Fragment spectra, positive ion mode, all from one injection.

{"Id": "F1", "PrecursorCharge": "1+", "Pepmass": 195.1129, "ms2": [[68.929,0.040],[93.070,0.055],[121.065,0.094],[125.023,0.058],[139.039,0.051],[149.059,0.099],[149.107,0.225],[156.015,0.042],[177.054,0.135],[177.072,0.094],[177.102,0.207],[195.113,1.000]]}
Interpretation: Ion formula C10H15N2O2+; adduct and structure open. A better scan would help confirm this. Observed at 2.2 min.

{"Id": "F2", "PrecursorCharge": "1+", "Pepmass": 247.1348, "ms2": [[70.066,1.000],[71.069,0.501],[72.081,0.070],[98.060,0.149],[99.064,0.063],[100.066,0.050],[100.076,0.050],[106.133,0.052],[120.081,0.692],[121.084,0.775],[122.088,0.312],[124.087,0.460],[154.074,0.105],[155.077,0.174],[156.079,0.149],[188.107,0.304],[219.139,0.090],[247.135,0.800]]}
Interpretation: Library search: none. Formula: undetermined. By mass alone: 124.087 C6H10N3+. Observed at 2.2 min.

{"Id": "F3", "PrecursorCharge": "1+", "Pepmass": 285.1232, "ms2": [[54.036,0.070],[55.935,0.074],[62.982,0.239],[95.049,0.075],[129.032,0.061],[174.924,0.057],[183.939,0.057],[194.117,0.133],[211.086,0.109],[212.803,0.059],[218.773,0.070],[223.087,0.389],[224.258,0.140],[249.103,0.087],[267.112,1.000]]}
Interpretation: Fragment formulas: 267.112 C16H15N2O2+, 223.087 C14H11N2O+. Ion C16H17N2O3+, likely [M+H]+ of C16H16N2O3; structure open. Observed at 3.1 min.

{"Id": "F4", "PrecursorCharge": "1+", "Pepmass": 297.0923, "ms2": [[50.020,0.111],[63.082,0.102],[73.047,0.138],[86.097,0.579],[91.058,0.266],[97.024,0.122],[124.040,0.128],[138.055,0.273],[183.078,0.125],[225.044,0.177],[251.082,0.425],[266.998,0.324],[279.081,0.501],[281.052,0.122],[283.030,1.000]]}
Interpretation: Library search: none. Formula: undetermined. By mass alone: 124.040 C6H6NO2+, 86.097 C5H12N+. Often a marker: 86.097 (leucine or isoleucine immonium); isomers are possible. Observed at 3.3 min.

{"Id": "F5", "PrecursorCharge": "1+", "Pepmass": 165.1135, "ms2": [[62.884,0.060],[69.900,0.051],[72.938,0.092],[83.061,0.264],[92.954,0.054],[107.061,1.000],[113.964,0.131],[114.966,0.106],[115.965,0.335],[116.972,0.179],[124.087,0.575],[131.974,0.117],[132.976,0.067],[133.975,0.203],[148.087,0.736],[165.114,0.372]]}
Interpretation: Fragments: 148.087 C8H10N3+, 124.087 C6H10N3+, 107.061 C6H7N2+, 83.061 C4H7N2+. Best ion formula, uncertain: C8H13N4+. Observed at 8.2 min.

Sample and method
The study covers: Botrytis cinerea, Bacillus subtilis
Acquired on: Q Exactive HF
Run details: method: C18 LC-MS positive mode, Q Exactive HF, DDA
Project: Botrytis-Bacillus - Interaction
Repository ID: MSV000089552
